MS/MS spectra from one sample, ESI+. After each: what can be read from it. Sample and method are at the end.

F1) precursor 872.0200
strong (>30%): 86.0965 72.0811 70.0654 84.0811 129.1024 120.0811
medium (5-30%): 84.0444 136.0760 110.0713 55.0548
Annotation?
Low-mass fragments fit 136.0760 C8H10NO+, 129.1024 C6H13N2O+, 120.0811 C8H10N+, 110.0713 C5H8N3+, 86.0965 C5H12N+, 84.0811 C5H10N+, 84.0444 C4H6NO+, 72.0811 C4H10N+, 70.0654 C4H8N+, 55.0548 C4H7+. RT = 277 s

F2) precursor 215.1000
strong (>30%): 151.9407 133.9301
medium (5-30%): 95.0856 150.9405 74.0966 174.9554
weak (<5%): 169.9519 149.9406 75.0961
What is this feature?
Low-mass fragments fit 74.0966 C4H12N+. RT = 528 s

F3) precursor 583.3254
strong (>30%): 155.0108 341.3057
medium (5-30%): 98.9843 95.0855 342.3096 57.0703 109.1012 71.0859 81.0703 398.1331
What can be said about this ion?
Probably LPI 18:0, C27H53O12P, as [M+H-H2O]+. Estimated probability 0.80. RT = 398 s.
Fragment ions: 57.0703 C4H9+; 71.0859 C5H11+; 81.0703 C6H9+; 95.0855 C7H11+; 98.9843 H4O4P+; 109.1012 C8H13+; 155.0108 C3H8O5P+; 341.3057 C21H41O3+

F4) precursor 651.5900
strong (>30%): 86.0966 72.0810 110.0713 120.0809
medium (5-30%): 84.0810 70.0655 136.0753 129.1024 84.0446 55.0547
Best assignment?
Low-mass fragments fit 129.1024 C6H13N2O+, 120.0809 C8H10N+, 110.0713 C5H8N3+, 86.0966 C5H12N+, 84.0810 C5H10N+, 84.0446 C4H6NO+, 72.0810 C4H10N+, 70.0655 C4H8N+, 55.0547 C4H7+. RT = 276 s

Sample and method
Sample origin: Mus musculus
Instrument: Q Exactive
Extract: methanol-water (1:1)
Material: uterus
Sex: female
Method: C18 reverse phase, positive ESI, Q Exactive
Project: ABX 3D Mouse Plates 17-21
Keywords: Antibiotics, mouse models
